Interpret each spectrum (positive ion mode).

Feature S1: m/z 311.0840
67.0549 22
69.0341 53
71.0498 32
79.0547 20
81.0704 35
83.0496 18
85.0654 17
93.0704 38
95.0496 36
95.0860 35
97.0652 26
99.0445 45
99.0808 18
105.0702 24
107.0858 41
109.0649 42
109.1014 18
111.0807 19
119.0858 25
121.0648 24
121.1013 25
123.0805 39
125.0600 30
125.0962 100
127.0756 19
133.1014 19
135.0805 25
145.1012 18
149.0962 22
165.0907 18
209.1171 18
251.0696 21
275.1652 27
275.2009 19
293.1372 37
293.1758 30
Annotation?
Fragments with one fitting formula: 145.1012 C11H13+, 119.0858 C9H11+, 109.1014 C8H13+, 107.0858 C8H11+, 105.0702 C8H9+, 95.0860 C7H11+, 93.0704 C7H9+, 85.0654 C5H9O+, 81.0704 C6H9+, 79.0547 C6H7+, 71.0498 C4H7O+, 69.0341 C4H5O+, 67.0549 C5H7+. Tentative formulas, best first: C19H16ClO2+ (86% of fragment height); C18H16O3P+ (86% of fragment height). Observed at 176 s.

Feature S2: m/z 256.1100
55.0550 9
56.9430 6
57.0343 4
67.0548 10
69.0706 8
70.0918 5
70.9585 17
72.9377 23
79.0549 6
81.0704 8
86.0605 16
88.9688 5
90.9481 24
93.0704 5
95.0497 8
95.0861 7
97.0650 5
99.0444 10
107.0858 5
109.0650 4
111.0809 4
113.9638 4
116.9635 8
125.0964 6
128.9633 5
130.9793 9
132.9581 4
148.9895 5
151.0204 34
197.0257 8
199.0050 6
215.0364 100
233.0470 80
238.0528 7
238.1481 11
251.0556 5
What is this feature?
Reads as iron adduct ion (FeC10H25O2Na+). Observed at 176 s.

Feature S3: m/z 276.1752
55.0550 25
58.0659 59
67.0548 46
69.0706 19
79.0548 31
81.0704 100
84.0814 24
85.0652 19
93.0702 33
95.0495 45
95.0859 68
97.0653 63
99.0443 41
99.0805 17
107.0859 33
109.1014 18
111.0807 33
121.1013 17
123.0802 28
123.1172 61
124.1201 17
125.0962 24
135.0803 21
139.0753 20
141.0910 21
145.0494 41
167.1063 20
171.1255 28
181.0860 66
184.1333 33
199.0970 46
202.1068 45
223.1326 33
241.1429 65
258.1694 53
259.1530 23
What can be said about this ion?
Fragments with one fitting formula: 123.1172 C9H15+, 109.1014 C8H13+, 95.0859 C7H11+, 93.0702 C7H9+, 84.0814 C5H10N+, 81.0704 C6H9+, 79.0548 C6H7+, 69.0706 C5H9+, 67.0548 C5H7+, 58.0659 C3H8N+, 55.0550 C4H7+. Observed at 176 s.

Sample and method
Source given for the study: chemicals
Acquired on: Q Exactive Plus
Time: 10080 min
Setting: Glass surface
Material: phenylacetyl L-glutamine
Dose: 10 uM
Title: Swabbing Project Massive Documents data
